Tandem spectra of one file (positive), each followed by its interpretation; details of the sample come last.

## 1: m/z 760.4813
Dominant (above 20% of base peak): [67.0546 [C5H7+]	81.0700 [C6H9+]	83.0857 [C6H11+]	95.0856 [C7H11+]	97.1012 [C7H13+]	107.0856 [C8H11+]	109.1012 [C8H13+]	125.0961 [C8H13O+]	189.1121 [C9H17O4+]	227.1279 [C12H19O4+]	275.2003 [C18H27O2+]	293.2105 [C18H29O3+]	333.2038 [C20H29O4+]	415.2328 [C21H35O8+]	451.3043 [C26H43O6+]]
Intermediate (5-20%): [93.0699 [C7H9+]	151.1119 [C10H15O+]	171.1016 [C9H15O3+]	245.1379 [C12H21O5+]	277.2161 [C18H29O2+]	391.2445 [C30H31+]	397.2228 [C21H33O7+]]
-> C39H70NO13+; most likely C39H66O13 as [M+NH4]+. No structure assigned. A better scan would help confirm this. RT = 5.1 min

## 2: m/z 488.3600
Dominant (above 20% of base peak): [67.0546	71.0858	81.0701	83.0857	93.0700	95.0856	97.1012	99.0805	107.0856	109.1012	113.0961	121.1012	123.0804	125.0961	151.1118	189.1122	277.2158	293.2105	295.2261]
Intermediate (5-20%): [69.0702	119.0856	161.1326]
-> Small ions: 161.1326 C12H17+, 121.1012 C9H13+, 119.0856 C9H11+, 109.1012 C8H13+, 107.0856 C8H11+, 97.1012 C7H13+, 95.0856 C7H11+, 93.0700 C7H9+, 83.0857 C6H11+, 81.0701 C6H9+, 71.0858 C5H11+, 69.0702 C5H9+, 67.0546 C5H7+. No formula scored well. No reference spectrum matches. RT = 5.1 min

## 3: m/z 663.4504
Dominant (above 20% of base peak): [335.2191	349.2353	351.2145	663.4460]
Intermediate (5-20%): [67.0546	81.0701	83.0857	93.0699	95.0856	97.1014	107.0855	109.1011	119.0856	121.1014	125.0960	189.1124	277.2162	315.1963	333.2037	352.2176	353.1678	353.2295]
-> Small ions: 121.1014 C9H13+, 119.0856 C9H11+, 109.1011 C8H13+, 107.0855 C8H11+, 97.1014 C7H13+, 95.0856 C7H11+, 93.0699 C7H9+, 83.0857 C6H11+, 81.0701 C6H9+, 67.0546 C5H7+. No formula scored well. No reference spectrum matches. RT = 5.1 min

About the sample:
Species: Mus musculus
Instrument: Q Exactive
Preparation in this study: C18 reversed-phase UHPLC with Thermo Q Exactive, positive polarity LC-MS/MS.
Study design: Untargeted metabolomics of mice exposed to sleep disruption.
Sample metadata: treatment: sleep disruption (group not specified); strain: C57BL/6N; method: C18 reversed-phase UHPLC, positive mode, Q Exactive
Dataset: ONR MouseStudy
Accession: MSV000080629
